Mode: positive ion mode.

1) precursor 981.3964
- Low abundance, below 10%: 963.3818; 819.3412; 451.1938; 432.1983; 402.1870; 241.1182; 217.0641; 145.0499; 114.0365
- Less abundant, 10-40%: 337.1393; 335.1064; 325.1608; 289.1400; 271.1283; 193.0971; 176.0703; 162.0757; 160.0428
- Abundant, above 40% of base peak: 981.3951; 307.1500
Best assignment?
Precursor loses H2O to 963.3818, C6H10O5 to 819.3412. No formula scored well. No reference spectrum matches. Elutes at 75 s.

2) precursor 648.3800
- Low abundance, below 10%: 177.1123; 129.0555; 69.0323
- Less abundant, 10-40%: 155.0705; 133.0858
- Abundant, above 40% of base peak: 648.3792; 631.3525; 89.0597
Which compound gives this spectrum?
Precursor loses NH3 to 631.3525. Low-mass fragments fit 155.0705 C8H11O3+, 89.0597 C4H9O2+. Tentative formulas, best first: C32H55N3NaO9+ (score 0.41, explains 100%). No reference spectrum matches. Elutes at 308 s.

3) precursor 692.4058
- Low abundance, below 10%: 177.1113 [C8H17O4+]; 129.0545 [C6H9O3+]
- Less abundant, 10-40%: 675.3782 [C30H59O16+ (loss of NH3)]; 355.0632; 160.0421; 133.0855 [C6H13O3+]; 99.0440 [C5H7O2+]
- Abundant, above 40% of base peak: 692.4050 [precursor]; 89.0596 [C4H9O2+]
Best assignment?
Likely formula C30H58O16 ([M+NH4]+, ion C30H62NO16+). Estimated probability 0.89. Elutes at 316 s.
Possible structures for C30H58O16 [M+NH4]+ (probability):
  16% O=C(O)CCCCC(=O)OCCOCCOCCOCCOCCOCCOCCOCCOCCOCCOCCOCCO
  7% O=C(CCCCC(=O)OCCOCCOCCOCCOCCOCCO)OCCOCCOCCOCCOCCOCCO (in silico)
  3% O=C(CCCCC(=O)OCCOCCOCCOCCOCCOCCOCCO)OCCOCCOCCOCCOCCO (in silico)
  74% none of these

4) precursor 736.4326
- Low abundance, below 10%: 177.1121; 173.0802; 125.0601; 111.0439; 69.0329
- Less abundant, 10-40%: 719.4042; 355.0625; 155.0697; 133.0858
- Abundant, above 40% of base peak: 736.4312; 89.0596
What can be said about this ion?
Precursor loses NH3 to 719.4042. Tentative formulas, best first: C32H66NO17+ (score 0.61, explains 100%). The first would be C32H62O17 as [M+NH4]+. Under C32H66NO17+: peaks explained: 719.4042 C32H63O17+, 177.1121 C8H17O4+, 173.0802 C8H13O4+, 155.0697 C8H11O3+, 133.0858 C6H13O3+, 125.0601 C7H9O2+, 111.0439 C6H7O2+, 89.0596 C4H9O2+, 69.0329 C4H5O+. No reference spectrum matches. Elutes at 327 s.

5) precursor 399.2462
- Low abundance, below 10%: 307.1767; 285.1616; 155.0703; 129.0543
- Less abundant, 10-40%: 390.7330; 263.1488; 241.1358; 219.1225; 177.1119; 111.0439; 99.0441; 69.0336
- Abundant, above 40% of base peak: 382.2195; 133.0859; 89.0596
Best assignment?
Precursor loses NH3 to 382.2195. Low-mass fragments fit 155.0703 C8H11O3+, 89.0596 C4H9O2+. Tentative formulas, best first: C18H36N2NaO6+ (score 0.46, explains 85%). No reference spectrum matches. Elutes at 336 s.

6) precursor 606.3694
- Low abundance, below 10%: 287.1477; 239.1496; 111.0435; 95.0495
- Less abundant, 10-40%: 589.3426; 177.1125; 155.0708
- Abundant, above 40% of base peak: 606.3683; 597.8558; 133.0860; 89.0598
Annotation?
Precursor loses NH3 to 589.3426. Low-mass fragments fit 155.0708 C8H11O3+, 133.0860 C6H13O3+, 95.0495 C6H7O+, 89.0598 C4H9O2+. No formula scored well. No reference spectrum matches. Elutes at 362 s.

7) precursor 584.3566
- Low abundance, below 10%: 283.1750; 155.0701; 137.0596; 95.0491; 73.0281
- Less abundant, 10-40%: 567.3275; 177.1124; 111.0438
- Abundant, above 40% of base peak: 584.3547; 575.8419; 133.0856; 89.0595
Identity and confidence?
Precursor loses NH3 to 567.3275. Low-mass fragments fit 89.0595 C4H9O2+. No formula scored well. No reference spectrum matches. Elutes at 364 s.

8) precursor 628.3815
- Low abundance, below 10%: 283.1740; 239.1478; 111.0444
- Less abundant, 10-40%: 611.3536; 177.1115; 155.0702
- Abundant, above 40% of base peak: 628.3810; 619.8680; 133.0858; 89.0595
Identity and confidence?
Precursor loses NH3 to 611.3536. Low-mass fragments fit 111.0444 C6H7O2+, 89.0595 C4H9O2+. No formula scored well. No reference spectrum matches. Elutes at 365 s.

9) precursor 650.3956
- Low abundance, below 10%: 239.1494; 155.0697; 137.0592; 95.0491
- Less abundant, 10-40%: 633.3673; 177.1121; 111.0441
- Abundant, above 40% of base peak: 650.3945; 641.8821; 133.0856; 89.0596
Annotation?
Precursor loses NH3 to 633.3673. Low-mass fragments fit 89.0596 C4H9O2+. No formula scored well. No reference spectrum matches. Elutes at 370 s.

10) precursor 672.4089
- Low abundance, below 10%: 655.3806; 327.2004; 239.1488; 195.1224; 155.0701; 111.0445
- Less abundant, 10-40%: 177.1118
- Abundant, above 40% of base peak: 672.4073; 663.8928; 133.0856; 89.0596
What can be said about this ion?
Precursor loses NH3 to 655.3806. Low-mass fragments fit 111.0445 C6H7O2+, 89.0596 C4H9O2+. No formula scored well. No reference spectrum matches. Elutes at 374 s.

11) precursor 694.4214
- Low abundance, below 10%: 327.2021 [C14H31O8+]; 283.1765 [C12H27O7+]; 239.1510; 199.0956 [C10H15O4+]; 155.0710 [C8H11O3+]; 111.0440 [C6H7O2+]; 95.0492 [C6H7O+]
- Less abundant, 10-40%: 177.1127 [C8H17O4+]
- Abundant, above 40% of base peak: 694.4204 [precursor]; 685.9072; 133.0860 [C6H13O3+]; 89.0597 [C4H9O2+]
Best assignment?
Ion formula probably C30H64NO16+. Estimated probability 0.57. Elutes at 378 s.
Possible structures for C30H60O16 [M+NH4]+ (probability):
  12% OCCOCCOCCOCCOCCOCCOCCOC=COCCOCCOCCOCCOCCOCCOCCO (in silico)
  88% none of these

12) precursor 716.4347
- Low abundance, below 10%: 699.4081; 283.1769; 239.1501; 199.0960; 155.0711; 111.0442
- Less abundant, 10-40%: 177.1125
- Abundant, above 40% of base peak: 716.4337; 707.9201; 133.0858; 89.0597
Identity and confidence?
Low-mass fragments fit 155.0711 C8H11O3+, 111.0442 C6H7O2+, 89.0597 C4H9O2+. No formula scored well. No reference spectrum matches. Elutes at 384 s.

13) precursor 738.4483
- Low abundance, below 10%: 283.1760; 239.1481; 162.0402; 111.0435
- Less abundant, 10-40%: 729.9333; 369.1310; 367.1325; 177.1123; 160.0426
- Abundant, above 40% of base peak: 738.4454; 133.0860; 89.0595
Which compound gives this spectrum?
Low-mass fragments fit 133.0860 C6H13O3+, 89.0595 C4H9O2+. No formula scored well. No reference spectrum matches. Elutes at 388 s.

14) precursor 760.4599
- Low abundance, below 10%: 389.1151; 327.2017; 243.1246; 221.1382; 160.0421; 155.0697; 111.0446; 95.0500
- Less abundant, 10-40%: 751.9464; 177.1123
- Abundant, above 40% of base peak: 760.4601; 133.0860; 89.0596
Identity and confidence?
Low-mass fragments fit 133.0860 C6H13O3+, 111.0446 C6H7O2+, 89.0596 C4H9O2+. No formula scored well. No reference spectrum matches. Elutes at 396 s.

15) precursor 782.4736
- Low abundance, below 10%: 371.2258 [C16H35O9+]; 287.1505; 221.1395 [C10H21O5+]; 155.0699 [C8H11O3+]; 113.0589 [C6H9O2+]
- Less abundant, 10-40%: 773.9586; 177.1115 [C8H17O4+]
- Abundant, above 40% of base peak: 782.4711 [precursor]; 133.0855 [C6H13O3+]; 89.0595 [C4H9O2+]
Best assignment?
Ion formula probably C34H72NO18+. Estimated probability 0.85. Elutes at 400 s.

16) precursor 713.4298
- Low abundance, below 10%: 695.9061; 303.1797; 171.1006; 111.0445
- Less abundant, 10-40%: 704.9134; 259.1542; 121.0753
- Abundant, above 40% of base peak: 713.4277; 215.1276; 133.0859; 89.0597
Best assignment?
Low-mass fragments fit 121.0753 C7H9N2+, 111.0445 C6H7O2+, 89.0597 C4H9O2+. No formula scored well. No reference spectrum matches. Elutes at 472 s.

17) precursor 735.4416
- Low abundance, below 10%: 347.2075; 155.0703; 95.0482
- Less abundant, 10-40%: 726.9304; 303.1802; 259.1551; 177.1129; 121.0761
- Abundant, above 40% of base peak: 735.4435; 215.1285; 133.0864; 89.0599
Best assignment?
Low-mass fragments fit 155.0703 C8H11O3+, 133.0864 C6H13O3+, 121.0761 C7H9N2+, 89.0599 C4H9O2+. No formula scored well. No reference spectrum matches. Elutes at 474 s.

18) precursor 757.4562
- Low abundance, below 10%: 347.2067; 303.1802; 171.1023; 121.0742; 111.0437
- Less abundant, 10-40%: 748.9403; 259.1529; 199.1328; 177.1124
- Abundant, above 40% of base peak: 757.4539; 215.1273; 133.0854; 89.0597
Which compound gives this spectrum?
Low-mass fragments fit 171.1023 C9H15O3+, 89.0597 C4H9O2+. No formula scored well. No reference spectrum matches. Elutes at 477 s.

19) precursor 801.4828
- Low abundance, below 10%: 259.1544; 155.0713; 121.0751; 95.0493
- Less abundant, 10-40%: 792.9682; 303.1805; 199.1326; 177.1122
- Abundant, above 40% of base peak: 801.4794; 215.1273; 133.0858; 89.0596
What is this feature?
Low-mass fragments fit 121.0751 C7H9N2+, 95.0493 C6H7O+, 89.0596 C4H9O2+. No formula scored well. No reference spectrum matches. Elutes at 481 s.

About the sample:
Organism or sample type: Mus musculus
MS platform: impact II
Preparation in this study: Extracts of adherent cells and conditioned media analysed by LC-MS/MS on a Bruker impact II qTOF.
Strain: RAW264.7
Treatment: unexposed control
Material: conditioned medium
Time: 24 h post exposure
Project: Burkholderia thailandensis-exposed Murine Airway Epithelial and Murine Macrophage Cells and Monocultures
